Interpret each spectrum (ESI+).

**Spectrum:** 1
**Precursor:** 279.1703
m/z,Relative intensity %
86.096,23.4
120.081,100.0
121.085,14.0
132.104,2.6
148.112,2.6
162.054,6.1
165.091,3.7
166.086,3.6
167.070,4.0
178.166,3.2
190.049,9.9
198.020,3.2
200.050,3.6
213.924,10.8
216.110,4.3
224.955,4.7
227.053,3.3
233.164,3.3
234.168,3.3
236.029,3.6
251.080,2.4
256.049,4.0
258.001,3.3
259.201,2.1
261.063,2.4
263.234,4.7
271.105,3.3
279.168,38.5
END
[M+H]+ of C15H22N2O3; a weak lead is H-Phe-Leu-OH, CC(C)CC(NC(=O)C(N)Cc1ccccc1)C(=O)O or something close to it. Likely class: Carboxylic acids and derivatives. Retention time: 151 s.
Peaks:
  86.096 = C5H12N+
  120.081 = C8H10N+
  162.054 = C9H8NO2+
  279.168 = C15H23N2O3+ precursor

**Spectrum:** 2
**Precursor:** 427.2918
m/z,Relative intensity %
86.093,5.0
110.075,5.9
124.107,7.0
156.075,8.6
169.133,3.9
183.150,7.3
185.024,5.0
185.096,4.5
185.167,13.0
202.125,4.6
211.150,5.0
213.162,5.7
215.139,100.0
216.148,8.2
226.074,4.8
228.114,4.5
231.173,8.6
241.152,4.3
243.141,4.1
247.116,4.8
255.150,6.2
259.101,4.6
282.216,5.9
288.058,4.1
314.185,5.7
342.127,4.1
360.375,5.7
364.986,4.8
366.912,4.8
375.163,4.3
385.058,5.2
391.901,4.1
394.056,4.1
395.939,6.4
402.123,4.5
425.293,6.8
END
Ion C21H39N4O5+, likely [M+H]+ of C21H38N4O5; structure open. Likely class: Polypeptides. A better scan would help confirm this. Retention time: 157 s.
Peaks:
  183.150 = C10H19N2O+
  185.096 = C13H13O+
  215.139 = C10H19N2O3+
  228.114 = C13H14N3O+
  231.173 = C11H23N2O3+
  241.152 = C7H21N4O5+
  282.216 = C15H28N3O2+
Ranked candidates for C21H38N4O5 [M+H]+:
  16% CC(C)CC(NC(=O)C(N)C(C)C)C(=O)N1CCCC1C(=O)NC(C(=O)O)C(C)C
  7% CCC(C)C(NC(=O)C(N)C(C)C)C(=O)N1CCCC1C(=O)NC(C(=O)O)C(C)C (in silico)
  77% other

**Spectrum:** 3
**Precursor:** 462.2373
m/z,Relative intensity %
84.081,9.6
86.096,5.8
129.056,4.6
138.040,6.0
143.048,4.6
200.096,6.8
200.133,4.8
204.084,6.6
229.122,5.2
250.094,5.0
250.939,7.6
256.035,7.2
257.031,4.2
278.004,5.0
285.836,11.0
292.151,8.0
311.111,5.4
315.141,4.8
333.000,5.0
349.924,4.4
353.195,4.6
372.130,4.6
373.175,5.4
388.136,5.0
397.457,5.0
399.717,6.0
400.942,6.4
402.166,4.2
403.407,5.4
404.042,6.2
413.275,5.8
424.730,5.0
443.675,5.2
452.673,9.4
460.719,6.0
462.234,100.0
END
Best ion formula, uncertain: C25H33N3NaO4+. Another ion of the same compound would help confirm this. Retention time: 160 s.

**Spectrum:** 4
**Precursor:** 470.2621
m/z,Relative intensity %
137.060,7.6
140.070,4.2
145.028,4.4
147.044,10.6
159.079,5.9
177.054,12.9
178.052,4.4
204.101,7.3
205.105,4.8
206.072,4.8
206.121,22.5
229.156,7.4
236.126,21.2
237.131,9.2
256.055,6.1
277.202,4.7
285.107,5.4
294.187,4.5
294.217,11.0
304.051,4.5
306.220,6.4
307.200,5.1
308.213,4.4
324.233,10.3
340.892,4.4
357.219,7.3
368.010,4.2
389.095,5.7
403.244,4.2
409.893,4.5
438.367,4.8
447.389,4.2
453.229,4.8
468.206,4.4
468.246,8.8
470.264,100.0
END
Best ion formula, uncertain: C26H36N3O5+. A better scan would help confirm this. Retention time: 157 s.
Peaks:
  137.060 = C8H9O2+
  145.028 = C9H5O2+
  147.044 = C9H7O2+
  177.054 = C10H9O3+
  204.101 = C12H14NO2+
  206.072 = C13H8N3+
  229.156 = C11H21N2O3+
  236.126 = C8H18N3O5+
  277.202 = C14H29O5+
  294.187 = C20H24NO+
  294.217 = C16H28N3O2+
  308.213 = C20H26N3+
  324.233 = C22H30NO+
  357.219 = C21H29N2O3+
  470.264 = C26H36N3O5+ precursor

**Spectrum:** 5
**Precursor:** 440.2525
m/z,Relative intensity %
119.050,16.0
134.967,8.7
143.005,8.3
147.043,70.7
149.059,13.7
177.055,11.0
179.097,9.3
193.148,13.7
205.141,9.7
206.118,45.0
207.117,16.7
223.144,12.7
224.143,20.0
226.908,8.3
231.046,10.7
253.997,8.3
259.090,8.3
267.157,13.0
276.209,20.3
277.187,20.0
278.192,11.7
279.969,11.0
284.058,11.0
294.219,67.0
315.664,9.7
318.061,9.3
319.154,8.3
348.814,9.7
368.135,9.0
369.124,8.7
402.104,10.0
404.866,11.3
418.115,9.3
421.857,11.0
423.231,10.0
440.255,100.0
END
Ion C25H34N3O4+, likely [M+H]+ of C25H33N3O4; structure open. A better scan would help confirm this. Retention time: 150 s.
Peaks:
  119.050 = C8H7O+
  149.059 = C9H9O2+
  177.055 = C10H9O3+
  206.118 = C12H16NO2+
  207.117 = C16H15+
  223.144 = C12H19N2O2+
  224.143 = C16H18N+
  278.192 = C20H24N+
  294.219 = C16H28N3O2+
  423.231 = C25H31N2O4+
  440.255 = C25H34N3O4+ precursor
Ranked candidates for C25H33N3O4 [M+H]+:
  10% O=C(C=Cc1ccc(O)cc1)NCCCCNCCCNC(=O)CCc1ccc(O)cc1 (in silico)
  3% O=C(C=Cc1ccc(O)cc1)NCCCNCCCCNC(=O)CCc1ccc(O)cc1 (in silico)
  87% other

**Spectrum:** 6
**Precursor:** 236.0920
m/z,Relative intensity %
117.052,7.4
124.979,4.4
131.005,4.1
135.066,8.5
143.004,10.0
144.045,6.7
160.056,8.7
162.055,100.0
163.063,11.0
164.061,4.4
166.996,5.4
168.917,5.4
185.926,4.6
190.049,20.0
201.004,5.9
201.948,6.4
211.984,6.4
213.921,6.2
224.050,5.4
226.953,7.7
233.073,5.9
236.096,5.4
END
Ion C12H14NO4+, likely [M+H]+ of C12H13NO4; structure open. A better scan would help confirm this. Retention time: 175 s.
Peaks:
  144.045 = C9H6NO+
  162.055 = C9H8NO2+
  190.049 = C10H8NO3+

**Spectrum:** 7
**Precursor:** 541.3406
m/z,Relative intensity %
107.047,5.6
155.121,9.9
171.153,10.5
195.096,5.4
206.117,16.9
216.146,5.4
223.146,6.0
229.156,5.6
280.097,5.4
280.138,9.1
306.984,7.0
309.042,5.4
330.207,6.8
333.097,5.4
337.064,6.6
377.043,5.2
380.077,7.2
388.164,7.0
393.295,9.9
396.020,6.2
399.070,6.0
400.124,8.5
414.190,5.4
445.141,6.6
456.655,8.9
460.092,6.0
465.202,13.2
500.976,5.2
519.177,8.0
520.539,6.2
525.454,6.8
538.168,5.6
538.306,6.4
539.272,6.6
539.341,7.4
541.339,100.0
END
Best ion formula, uncertain: C30H45N4O5+. A better scan would help confirm this. Retention time: 162 s.

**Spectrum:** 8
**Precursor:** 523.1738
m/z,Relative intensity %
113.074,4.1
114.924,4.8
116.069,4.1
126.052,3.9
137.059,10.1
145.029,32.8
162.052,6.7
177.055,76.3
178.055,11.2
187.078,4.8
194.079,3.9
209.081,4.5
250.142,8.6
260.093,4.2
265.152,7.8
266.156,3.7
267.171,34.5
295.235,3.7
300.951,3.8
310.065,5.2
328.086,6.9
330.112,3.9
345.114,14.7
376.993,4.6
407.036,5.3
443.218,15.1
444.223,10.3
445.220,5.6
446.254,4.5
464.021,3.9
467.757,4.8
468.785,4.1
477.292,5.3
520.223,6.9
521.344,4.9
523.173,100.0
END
Ion C24H31N2O9S+, likely [M+H]+ of C24H30N2O9S; structure open. A better scan would help confirm this. Retention time: 174 s.
Peaks:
  137.059 = C8H9O2+
  145.029 = C9H5O2+
  177.055 = C10H9O3+
  187.078 = C9H15O2S+
  209.081 = C11H13O4+
  260.093 = C14H14NO4+
  267.171 = C14H23N2O3+
  328.086 = C14H18NO6S+
  330.112 = C21H16NO3+
  443.218 = C24H31N2O6+
  523.173 = C24H31N2O9S+ precursor
Ranked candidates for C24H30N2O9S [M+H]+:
  15% COc1cc(CCC(=O)NCCCCNC(=O)C=Cc2ccc(OS(=O)(=O)O)c(OC)c2)ccc1O (in silico)
  85% other

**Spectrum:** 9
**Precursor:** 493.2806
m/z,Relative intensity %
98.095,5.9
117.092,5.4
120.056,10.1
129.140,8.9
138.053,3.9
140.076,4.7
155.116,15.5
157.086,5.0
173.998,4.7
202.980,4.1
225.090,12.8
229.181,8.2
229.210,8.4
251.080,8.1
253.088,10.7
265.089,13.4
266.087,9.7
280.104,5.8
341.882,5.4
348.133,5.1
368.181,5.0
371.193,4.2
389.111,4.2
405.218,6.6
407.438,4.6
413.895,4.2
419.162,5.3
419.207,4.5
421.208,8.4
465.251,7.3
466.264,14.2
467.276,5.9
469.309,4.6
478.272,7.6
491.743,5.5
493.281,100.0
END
The ion is C28H37N4O4+. A better scan would help confirm this. Retention time: 145 s.

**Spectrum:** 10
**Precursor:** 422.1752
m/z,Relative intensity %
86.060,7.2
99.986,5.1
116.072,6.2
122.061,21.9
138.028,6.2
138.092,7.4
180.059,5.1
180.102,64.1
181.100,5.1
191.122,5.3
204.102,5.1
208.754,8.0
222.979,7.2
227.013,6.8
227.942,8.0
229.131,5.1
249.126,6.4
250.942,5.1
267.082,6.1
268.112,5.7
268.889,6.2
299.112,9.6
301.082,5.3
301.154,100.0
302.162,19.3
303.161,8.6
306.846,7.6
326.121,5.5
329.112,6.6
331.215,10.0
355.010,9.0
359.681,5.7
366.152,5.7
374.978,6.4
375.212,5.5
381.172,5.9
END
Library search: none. No formula scored well. Low-mass fragments fit 116.072 C5H10NO2+, 86.060 C4H8NO+. Retention time: 178 s.

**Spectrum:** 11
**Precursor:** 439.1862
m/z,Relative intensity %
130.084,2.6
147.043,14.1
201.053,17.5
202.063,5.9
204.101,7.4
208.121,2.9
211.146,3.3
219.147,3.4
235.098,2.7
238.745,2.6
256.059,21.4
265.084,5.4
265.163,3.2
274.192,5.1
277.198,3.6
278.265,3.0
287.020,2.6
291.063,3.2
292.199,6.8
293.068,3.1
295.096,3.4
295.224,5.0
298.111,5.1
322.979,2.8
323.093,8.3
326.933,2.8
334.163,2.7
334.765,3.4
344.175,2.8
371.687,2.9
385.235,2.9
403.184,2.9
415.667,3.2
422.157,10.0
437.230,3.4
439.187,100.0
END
Ion C24H27N2O6+, likely [M+H]+ of C24H26N2O6; structure open. A better scan would help confirm this. Retention time: 166 s.
Peaks:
  147.043 = C9H7O2+
  201.053 = C12H9O3+
  204.101 = C12H14NO2+
  211.146 = C11H19N2O2+
  235.098 = C13H15O4+
  256.059 = C14H10NO4+
  277.198 = C21H25+
  291.063 = C13H11N2O6+
  295.096 = C18H15O4+
  323.093 = C19H15O5+
  334.163 = C18H24NO5+
  422.157 = C24H24NO6+
  439.187 = C24H27N2O6+ precursor

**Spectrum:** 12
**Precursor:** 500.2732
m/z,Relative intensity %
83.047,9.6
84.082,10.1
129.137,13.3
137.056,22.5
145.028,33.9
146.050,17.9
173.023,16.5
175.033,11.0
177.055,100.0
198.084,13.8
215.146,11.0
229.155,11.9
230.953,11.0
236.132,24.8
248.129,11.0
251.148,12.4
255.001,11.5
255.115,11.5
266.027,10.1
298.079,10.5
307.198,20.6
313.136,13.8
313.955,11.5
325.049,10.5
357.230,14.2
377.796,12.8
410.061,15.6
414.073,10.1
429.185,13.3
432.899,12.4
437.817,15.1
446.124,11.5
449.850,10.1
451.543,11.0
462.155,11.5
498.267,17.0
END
Best ion formula, uncertain: C27H38N3O6+. A better scan would help confirm this. Retention time: 168 s.
Peaks:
  84.082 = C5H10N+
  137.056 = C3H9N2O4+
  145.028 = C9H5O2+
  177.055 = C10H9O3+
  229.155 = C11H21N2O3+
  248.129 = C14H18NO3+
  255.115 = C15H15N2O2+
  357.230 = C19H33O6+

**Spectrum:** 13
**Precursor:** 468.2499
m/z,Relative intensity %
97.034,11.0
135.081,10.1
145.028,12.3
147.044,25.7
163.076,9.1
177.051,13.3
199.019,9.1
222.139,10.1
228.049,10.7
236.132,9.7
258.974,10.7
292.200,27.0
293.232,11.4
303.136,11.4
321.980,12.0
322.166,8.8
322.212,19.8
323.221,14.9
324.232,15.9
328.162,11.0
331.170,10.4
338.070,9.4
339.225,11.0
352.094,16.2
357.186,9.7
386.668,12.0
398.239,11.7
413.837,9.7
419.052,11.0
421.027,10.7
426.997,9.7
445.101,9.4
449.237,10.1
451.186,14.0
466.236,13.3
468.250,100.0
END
Best ion formula, uncertain: C26H34N3O5+. Retention time: 159 s.

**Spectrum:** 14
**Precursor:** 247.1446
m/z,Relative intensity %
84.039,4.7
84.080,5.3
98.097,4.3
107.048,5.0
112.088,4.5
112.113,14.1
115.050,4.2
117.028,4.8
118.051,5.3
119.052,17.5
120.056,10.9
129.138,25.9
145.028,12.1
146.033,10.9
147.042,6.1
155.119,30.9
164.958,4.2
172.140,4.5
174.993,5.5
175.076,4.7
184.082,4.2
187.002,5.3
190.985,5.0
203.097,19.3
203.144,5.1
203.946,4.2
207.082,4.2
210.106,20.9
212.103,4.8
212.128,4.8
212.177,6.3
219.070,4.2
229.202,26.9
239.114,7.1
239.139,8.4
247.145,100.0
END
Best ion formula, uncertain: C14H19N2O2+. A better scan would help confirm this. Retention time: 148 s.

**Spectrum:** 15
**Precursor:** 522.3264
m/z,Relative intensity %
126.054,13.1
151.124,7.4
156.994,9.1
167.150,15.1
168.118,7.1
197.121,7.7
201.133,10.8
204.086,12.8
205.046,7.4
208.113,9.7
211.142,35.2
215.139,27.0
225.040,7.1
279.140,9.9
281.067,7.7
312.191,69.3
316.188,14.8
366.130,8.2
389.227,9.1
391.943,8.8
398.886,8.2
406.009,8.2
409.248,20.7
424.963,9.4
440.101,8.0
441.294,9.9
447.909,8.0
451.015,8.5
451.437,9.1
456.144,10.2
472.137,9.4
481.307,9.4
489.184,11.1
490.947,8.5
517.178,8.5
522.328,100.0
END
Ion C26H44N5O6+, likely [M+H]+ of C26H43N5O6; structure open. A better scan would help confirm this. Retention time: 150 s.
Peaks:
  151.124 = C9H15N2+
  204.086 = C8H14NO5+
  205.046 = C6H9N2O6+
  208.113 = C15H14N+
  215.139 = C10H19N2O3+
  279.140 = C19H19O2+
  281.067 = C14H9N4O3+
  312.191 = C15H26N3O4+
  316.188 = C14H26N3O5+
  441.294 = C23H41N2O6+
  522.328 = C26H44N5O6+ precursor
Ranked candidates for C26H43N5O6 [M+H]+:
  6% CCC(C)C(N)C(=O)N1CCCC1C(=O)N1CCCC1C(=O)N1CCCC1C(=O)NC(C(=O)O)C(C)C (in silico)
  5% CC(C)CC(N)C(=O)N1CCCC1C(=O)N1CCCC1C(=O)N1CCCC1C(=O)NC(C(=O)O)C(C)C (in silico)
  89% other

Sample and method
Source: Homo sapiens
MS platform: impact
Preparation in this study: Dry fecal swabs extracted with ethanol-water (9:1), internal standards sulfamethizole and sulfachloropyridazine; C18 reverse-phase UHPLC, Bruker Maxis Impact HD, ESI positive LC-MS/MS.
This injection: extract: ethanol-water (9:1); method: C18 reverse phase, ESI positive, Maxis Impact HD; clinical group: healthy; material: feces; time: day 0
Dataset: Malawi Legume Study
